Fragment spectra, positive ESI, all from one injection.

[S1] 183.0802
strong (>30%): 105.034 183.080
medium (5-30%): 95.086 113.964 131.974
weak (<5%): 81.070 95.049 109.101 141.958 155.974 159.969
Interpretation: By mass alone: 95.086 C7H11+. RT 6.2 min.

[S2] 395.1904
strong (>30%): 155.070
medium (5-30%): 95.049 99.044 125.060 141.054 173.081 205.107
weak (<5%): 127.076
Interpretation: Unknown. RT 6.1 min.

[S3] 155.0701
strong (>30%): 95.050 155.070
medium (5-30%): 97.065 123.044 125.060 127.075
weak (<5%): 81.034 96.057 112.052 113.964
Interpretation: Not annotated. RT 6.0 min.

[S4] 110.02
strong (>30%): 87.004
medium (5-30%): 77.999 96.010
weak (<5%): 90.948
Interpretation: Reads as magnesium adduct ion (MgC2H4N3O+). Estimated probability 0.92. RT 6.1 min.

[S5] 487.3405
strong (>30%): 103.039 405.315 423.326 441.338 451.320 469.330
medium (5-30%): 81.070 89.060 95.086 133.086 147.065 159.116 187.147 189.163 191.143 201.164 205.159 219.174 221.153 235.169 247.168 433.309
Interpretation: By mass alone: 103.039 C4H7O3+, 95.086 C7H11+, 89.060 C4H9O2+, 81.070 C6H9+. RT 6.1 min.

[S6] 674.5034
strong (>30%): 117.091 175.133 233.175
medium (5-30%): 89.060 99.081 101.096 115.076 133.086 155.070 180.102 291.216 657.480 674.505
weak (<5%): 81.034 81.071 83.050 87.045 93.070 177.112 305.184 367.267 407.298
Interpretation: By mass alone: 89.060 C4H9O2+. RT 6.0 min.

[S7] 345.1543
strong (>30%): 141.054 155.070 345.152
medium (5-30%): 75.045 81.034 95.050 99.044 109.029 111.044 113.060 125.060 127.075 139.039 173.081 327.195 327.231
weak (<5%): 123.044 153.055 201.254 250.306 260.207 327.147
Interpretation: By mass alone: 75.045 C3H7O2+. RT 6.2 min.

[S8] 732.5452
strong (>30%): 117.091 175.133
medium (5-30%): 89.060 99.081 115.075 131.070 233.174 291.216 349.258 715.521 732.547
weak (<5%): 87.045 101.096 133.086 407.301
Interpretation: By mass alone: 89.060 C4H9O2+. RT 6.2 min.

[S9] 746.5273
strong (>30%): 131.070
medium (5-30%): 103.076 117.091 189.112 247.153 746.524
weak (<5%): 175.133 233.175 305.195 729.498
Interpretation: Not annotated. RT 6.1 min.

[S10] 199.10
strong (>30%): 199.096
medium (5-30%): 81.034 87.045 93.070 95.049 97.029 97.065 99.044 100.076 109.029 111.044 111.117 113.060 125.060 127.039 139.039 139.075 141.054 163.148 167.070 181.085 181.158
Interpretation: By mass alone: 111.117 C8H15+, 93.070 C7H9+. RT 6.2 min.

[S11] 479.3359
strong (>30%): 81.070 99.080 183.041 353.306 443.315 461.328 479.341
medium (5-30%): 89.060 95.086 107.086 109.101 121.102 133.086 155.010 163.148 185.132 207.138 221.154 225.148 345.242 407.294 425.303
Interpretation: By mass alone: 163.148 C12H19+, 121.102 C9H13+, 109.101 C8H13+, 107.086 C8H11+, 95.086 C7H11+, 89.060 C4H9O2+, 81.070 C6H9+. RT 6.2 min.

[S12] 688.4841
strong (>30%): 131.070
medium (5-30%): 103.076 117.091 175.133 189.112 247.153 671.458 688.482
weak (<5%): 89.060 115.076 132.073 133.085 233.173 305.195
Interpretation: Unknown. RT 6.1 min.

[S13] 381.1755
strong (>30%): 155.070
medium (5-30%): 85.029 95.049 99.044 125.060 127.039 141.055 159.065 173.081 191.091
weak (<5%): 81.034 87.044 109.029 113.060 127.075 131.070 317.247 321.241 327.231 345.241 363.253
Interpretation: By mass alone: 85.029 C4H5O2+. RT 6.1 min.

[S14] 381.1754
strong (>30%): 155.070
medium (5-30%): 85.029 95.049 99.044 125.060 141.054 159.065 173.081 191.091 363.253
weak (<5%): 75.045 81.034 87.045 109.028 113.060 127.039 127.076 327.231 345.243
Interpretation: By mass alone: 85.029 C4H5O2+. RT 6.0 min.

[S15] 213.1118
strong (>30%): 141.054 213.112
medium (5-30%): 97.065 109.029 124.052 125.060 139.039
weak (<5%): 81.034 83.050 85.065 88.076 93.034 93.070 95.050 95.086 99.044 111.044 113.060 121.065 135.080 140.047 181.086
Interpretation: Not annotated. RT 6.1 min.

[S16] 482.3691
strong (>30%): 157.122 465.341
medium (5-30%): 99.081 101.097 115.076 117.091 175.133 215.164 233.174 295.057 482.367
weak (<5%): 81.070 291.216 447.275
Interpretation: Unknown. RT 6.0 min.

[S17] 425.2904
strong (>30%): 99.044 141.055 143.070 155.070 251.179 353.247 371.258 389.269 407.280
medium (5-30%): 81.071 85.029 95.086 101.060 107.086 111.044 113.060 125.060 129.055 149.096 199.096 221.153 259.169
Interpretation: By mass alone: 107.086 C8H11+, 95.086 C7H11+, 85.029 C4H5O2+, 81.071 C6H9+. RT 6.0 min.

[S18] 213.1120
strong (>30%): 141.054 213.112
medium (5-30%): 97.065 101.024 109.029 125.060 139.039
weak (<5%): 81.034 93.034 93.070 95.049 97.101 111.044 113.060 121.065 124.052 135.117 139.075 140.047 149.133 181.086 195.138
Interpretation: By mass alone: 101.024 C4H5O3+, 97.101 C7H13+, 93.070 C7H9+. RT 6.0 min.

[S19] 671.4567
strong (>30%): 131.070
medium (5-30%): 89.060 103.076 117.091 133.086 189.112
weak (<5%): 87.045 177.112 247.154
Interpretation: By mass alone: 89.060 C4H9O2+. RT 6.0 min.

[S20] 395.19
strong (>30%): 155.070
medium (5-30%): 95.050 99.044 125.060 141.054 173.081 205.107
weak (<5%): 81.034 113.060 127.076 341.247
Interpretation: Unknown. RT 6.0 min.

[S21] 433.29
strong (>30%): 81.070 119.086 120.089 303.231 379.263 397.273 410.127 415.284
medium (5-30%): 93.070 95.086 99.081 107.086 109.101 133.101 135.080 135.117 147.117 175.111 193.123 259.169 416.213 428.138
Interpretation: By mass alone: 147.117 C11H15+, 135.117 C10H15+, 133.101 C10H13+, 119.086 C9H11+, 109.101 C8H13+, 107.086 C8H11+, 95.086 C7H11+, 93.070 C7H9+, 81.070 C6H9+. RT 6.0 min.

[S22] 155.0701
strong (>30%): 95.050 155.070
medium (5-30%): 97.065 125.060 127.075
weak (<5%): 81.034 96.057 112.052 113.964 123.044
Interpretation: Unknown. RT 6.1 min.

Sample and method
Sample origin: Homo sapiens
Instrument: Q Exactive
Sample metadata: method: Q Exactive; material: feces
Project: AMG SeedGrant
Keywords: fecal, American gut, uk gut
